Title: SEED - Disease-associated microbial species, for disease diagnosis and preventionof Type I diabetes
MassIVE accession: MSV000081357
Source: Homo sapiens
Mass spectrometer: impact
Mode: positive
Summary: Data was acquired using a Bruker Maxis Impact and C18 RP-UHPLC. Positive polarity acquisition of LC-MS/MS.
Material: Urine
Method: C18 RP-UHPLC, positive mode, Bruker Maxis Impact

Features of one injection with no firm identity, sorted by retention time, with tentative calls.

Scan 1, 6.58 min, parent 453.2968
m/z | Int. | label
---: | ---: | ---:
105.033 | 337 | C7H5O+
128.034 | 108 | C5H6NO3+
155.012 | 191 | 
155.072 | 320 | 
163.077 | 392 | C10H11O2+
173.086 | 115 | 
215.022 | 130 | 
366.263 | 250 | 
367.268 | 140 | 
405.164 | 121 | 
450.293 | 129 | 
451.269 | 154 | 
451.303 | 202 | 
453.296 | 999 | C22H42N2NaO6+ (precursor)
What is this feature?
Ion formula probably C22H42N2NaO6+. Another ion of the same compound would help confirm this.

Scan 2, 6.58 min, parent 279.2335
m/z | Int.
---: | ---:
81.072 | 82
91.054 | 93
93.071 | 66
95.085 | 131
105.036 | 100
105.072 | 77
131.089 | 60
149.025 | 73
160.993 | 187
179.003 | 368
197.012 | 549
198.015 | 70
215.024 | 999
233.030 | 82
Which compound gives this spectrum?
Composition C18H31O2+; not identified further. This scan alone may not settle the call. Much of the strong signal is not assigned to this ion.

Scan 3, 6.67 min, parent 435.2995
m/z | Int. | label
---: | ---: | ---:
105.034 | 291 | C7H5O+
155.071 | 764 | C8H11O3+
157.086 | 146 | C8H13O3+
159.118 | 192 | C12H15+
161.133 | 208 | C12H17+
163.076 | 187 | C10H11O2+
255.212 | 999 | C19H27+ (C3H16O8 lost)
256.217 | 229 | 
273.224 | 908 | C19H29O+ (C3H14O7 lost)
274.226 | 225 | 
365.139 | 556 | 
366.141 | 167 | 
397.314 | 185 | 
415.321 | 183 | 
What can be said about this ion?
[M+H]+ of C22H42O8; probably Bis[2-(2-butoxyethoxy)ethyl] hexandioate, CCCCOCCOCCOC(=O)CCCCC(=O)OCCOCCOCCCC or a near isomer.
Possible structures for C22H42O8 [M+H]+ (probability): Bis[2-(2-butoxyethoxy)ethyl] hexandioate, CCCCOCCOCCOC(=O)CCCCC(=O)OCCOCCOCCCC, p=0.35; bis[2-[2-(2-methylpropoxy)ethoxy]ethyl] hexanedioate, CC(C)COCCOCCOC(=O)CCCCC(=O)OCCOCCOCC(C)C, p=0.06; bis[2-(2-butoxyethoxy)ethyl] 2-methylpentanedioate, CCCCOCCOCCOC(=O)CCC(C)C(=O)OCCOCCOCCCC, p=0.04; something else, p=0.55
